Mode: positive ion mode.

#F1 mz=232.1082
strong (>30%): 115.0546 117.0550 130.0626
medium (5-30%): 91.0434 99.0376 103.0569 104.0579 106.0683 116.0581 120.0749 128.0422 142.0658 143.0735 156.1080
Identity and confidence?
No confident formula. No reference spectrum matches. RT 9.0 min.

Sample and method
Organism: Bacteria (unidentified marine isolate)
Acquired on: micrOTOF-Q II
Medium: A1 liquid medium
Insecticidal activity class: C
Method: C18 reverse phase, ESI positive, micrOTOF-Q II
Material: bacterial culture extract
Extract: ethyl acetate
Title: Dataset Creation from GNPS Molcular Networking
